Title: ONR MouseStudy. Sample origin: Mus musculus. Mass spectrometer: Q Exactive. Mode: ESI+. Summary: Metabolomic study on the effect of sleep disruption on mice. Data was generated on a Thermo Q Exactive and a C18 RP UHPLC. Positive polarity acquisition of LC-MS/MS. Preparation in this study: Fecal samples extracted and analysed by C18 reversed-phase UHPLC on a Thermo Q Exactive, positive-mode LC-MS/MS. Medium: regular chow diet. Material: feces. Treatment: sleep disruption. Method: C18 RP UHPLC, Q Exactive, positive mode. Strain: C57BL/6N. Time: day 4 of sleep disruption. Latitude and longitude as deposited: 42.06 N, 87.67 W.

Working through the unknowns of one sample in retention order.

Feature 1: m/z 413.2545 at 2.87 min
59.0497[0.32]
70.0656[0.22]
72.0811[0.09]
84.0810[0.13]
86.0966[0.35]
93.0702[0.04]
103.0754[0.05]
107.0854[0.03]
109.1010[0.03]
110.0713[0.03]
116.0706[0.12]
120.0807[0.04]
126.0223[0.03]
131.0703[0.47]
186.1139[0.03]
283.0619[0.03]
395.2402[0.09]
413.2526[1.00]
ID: Small ions: 120.0807 C8H10N+, 116.0706 C5H10NO2+, 109.1010 C8H13+, 107.0854 C8H11+, 93.0702 C7H9+, 86.0966 C5H12N+, 84.0810 C5H10N+, 72.0811 C4H10N+, 70.0656 C4H8N+, 59.0497 C3H7O+. Possible markers: 86.0966 (leucine or isoleucine immonium), 84.0810 (lysine or pipecolate immonium), 70.0656 (proline immonium). Tentative formulas, best first: C23H33N4O3+, score 0.23. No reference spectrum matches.

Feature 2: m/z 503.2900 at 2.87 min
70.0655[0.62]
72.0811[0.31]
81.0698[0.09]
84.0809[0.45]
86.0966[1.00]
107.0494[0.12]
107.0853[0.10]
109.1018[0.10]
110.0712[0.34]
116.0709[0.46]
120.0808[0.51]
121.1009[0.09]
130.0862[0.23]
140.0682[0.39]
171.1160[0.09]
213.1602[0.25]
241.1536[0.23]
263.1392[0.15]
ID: Small ions: 121.1009 C9H13+, 120.0808 C8H10N+, 116.0709 C5H10NO2+, 109.1018 C8H13+, 107.0853 C8H11+, 86.0966 C5H12N+, 84.0809 C5H10N+, 81.0698 C6H9+, 72.0811 C4H10N+, 70.0655 C4H8N+. Possible markers: 120.0808 (phenylalanine immonium), 86.0966 (leucine or isoleucine immonium), 84.0809 (lysine or pipecolate immonium). Formula: undetermined. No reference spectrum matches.

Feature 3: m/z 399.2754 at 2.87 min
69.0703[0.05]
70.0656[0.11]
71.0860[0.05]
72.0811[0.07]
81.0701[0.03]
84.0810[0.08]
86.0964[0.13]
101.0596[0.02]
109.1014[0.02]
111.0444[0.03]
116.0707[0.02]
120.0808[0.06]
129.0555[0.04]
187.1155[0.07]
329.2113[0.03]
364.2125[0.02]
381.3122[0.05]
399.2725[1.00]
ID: Small ions: 129.0555 C6H9O3+, 120.0808 C8H10N+, 116.0707 C5H10NO2+, 111.0444 C6H7O2+, 109.1014 C8H13+, 86.0964 C5H12N+, 84.0810 C5H10N+, 81.0701 C6H9+, 72.0811 C4H10N+, 71.0860 C5H11+, 70.0656 C4H8N+, 69.0703 C5H9+. Possible markers: 120.0808 (phenylalanine immonium), 86.0964 (leucine or isoleucine immonium), 84.0810 (lysine or pipecolate immonium). Formula: undetermined. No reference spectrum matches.

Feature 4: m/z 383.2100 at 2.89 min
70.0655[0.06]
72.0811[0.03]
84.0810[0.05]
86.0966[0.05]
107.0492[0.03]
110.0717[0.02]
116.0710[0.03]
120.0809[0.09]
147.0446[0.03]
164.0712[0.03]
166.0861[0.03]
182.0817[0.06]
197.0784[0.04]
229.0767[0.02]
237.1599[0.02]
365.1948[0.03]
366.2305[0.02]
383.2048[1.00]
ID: Small ions: 120.0809 C8H10N+, 116.0710 C5H10NO2+, 86.0966 C5H12N+, 84.0810 C5H10N+, 72.0811 C4H10N+, 70.0655 C4H8N+. Possible markers: 120.0809 (phenylalanine immonium), 86.0966 (leucine or isoleucine immonium), 84.0810 (lysine or pipecolate immonium). Formula: undetermined. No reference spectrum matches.

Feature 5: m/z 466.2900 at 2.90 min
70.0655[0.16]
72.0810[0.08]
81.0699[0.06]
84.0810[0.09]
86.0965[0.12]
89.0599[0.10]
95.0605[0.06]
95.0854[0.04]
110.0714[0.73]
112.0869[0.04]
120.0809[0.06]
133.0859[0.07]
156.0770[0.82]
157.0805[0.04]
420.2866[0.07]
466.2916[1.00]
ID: Ion formula probably C24H40N3O6+.
Peak assignments: m/z 466.2916 precursor; m/z 420.2866 C23H38N3O4+ (CH2O2 lost); m/z 156.0770 C6H10N3O2+; m/z 120.0809 C8H10N+; m/z 112.0869 C5H10N3+; m/z 110.0714 C5H8N3+; m/z 95.0854 C7H11+; m/z 95.0605 C5H7N2+; m/z 86.0965 C5H12N+; m/z 84.0810 C5H10N+; m/z 81.0699 C6H9+; m/z 72.0810 C4H10N+; m/z 70.0655 C4H8N+

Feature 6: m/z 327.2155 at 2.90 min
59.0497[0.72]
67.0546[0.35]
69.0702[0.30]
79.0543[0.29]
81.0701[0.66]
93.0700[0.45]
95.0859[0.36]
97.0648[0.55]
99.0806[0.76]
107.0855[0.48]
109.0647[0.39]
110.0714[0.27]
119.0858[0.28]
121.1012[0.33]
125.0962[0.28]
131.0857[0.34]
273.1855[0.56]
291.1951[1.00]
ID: Neutral losses: 2 H2O to 291.1951, 3 H2O to 273.1855. Small ions: 131.0857 C10H11+, 121.1012 C9H13+, 119.0858 C9H11+, 107.0855 C8H11+, 95.0859 C7H11+, 93.0700 C7H9+, 81.0701 C6H9+, 79.0543 C6H7+, 69.0702 C5H9+, 67.0546 C5H7+, 59.0497 C3H7O+. Formula: undetermined. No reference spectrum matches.

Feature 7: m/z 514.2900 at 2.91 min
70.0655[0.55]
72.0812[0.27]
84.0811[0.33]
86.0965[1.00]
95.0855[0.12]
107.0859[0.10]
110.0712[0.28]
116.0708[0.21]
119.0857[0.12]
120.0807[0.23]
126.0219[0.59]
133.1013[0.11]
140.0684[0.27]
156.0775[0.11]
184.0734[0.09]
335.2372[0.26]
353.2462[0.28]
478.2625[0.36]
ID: Small ions: 133.1013 C10H13+, 120.0807 C8H10N+, 119.0857 C9H11+, 116.0708 C5H10NO2+, 107.0859 C8H11+, 95.0855 C7H11+, 86.0965 C5H12N+, 84.0811 C5H10N+, 72.0812 C4H10N+, 70.0655 C4H8N+. Possible markers: 120.0807 (phenylalanine immonium), 84.0811 (lysine or pipecolate immonium), 70.0655 (proline immonium). Formula: undetermined. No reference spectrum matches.

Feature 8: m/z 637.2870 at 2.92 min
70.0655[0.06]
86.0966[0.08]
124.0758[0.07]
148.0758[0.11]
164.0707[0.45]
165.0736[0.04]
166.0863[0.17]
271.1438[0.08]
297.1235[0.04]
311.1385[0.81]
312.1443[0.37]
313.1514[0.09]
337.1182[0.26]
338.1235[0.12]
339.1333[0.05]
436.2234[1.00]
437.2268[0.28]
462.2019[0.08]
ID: C33H41N4O9+; most likely C33H40N4O9 as [M+H]+. No structure assigned.
Peak assignments: m/z 462.2019 C26H28N3O5+; m/z 436.2234 C25H30N3O4+; m/z 339.1333 C19H19N2O4+; m/z 337.1182 C19H17N2O4+; m/z 311.1385 C18H19N2O3+; m/z 297.1235 C17H17N2O3+; m/z 271.1438 C16H19N2O2+; m/z 166.0863 C9H12NO2+; m/z 164.0707 C9H10NO2+; m/z 148.0758 C9H10NO+; m/z 124.0758 C7H10NO+; m/z 86.0966 C5H12N+; m/z 70.0655 C4H8N+
